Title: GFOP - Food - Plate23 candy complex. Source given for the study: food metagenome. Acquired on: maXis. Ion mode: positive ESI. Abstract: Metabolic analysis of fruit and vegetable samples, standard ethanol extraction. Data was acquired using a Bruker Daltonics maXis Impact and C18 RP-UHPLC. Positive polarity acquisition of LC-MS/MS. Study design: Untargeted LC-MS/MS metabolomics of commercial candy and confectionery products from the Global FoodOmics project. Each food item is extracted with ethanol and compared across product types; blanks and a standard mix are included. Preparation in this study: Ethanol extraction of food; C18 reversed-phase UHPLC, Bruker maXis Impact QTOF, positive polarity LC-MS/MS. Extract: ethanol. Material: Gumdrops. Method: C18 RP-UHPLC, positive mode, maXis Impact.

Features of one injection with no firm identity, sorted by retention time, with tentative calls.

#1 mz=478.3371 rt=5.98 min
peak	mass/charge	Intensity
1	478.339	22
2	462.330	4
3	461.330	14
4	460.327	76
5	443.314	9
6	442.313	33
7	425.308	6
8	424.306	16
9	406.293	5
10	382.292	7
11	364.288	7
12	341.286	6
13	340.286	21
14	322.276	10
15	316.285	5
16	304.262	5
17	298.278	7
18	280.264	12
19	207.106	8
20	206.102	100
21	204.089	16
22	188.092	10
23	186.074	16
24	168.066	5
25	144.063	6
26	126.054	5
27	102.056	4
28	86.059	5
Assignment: Precursor loses 2 H2O to 442.313. Fragments with one fitting formula: 144.063 C6H10NO3+, 126.054 C6H8NO2+, 86.059 C4H8NO+. No confident formula. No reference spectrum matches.

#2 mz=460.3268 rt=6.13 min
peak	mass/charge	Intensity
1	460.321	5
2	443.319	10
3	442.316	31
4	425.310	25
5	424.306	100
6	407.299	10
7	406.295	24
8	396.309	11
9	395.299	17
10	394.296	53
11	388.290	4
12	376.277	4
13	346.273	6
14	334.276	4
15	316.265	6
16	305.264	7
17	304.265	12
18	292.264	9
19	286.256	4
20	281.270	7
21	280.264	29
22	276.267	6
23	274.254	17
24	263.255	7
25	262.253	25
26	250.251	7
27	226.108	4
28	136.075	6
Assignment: Precursor loses CH2O2 + H2O to 396.309. Fragments with one fitting formula: 136.075 C8H10NO+. No confident formula. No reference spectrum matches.

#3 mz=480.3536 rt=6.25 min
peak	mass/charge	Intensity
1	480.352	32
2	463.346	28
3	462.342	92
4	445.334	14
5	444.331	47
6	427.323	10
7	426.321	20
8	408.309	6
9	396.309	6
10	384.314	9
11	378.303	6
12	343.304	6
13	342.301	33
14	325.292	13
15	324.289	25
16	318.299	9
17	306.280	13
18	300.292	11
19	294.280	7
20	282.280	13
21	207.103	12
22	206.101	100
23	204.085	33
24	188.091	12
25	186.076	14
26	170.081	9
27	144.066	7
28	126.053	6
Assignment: No confident formula. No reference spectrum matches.

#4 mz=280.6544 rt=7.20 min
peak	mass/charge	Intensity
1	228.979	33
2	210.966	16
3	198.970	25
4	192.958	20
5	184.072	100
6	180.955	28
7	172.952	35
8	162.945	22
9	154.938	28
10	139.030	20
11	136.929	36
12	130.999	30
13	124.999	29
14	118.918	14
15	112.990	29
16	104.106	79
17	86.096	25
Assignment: No confident formula. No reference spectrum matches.

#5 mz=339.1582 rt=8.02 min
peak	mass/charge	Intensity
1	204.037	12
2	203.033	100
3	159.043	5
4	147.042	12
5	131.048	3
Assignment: Likely Bergamottin, CC(C)=CCCC(C)=CCOc1c2ccoc2cc2oc(=O)ccc12 (C21H22O4, [M+H]+).
Candidates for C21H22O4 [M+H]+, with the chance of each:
Bergamottin, CC(C)=CCCC(C)=CCOc1c2ccoc2cc2oc(=O)ccc12, p=0.72
not listed, p=0.28
Peaks:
203.033: C11H7O4+ from *Oc1c2ccoc2cc2oc(=O)ccc12
159.043: C10H7O2+ loss of C11H16O2
147.042: C9H7O2+ loss of C12H16O2

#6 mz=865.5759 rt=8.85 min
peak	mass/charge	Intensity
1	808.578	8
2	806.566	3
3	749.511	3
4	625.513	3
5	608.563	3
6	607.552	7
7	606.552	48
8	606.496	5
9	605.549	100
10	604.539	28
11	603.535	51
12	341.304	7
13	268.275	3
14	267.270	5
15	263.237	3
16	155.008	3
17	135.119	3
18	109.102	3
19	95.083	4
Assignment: Composition C45H86O13P+; not identified further.
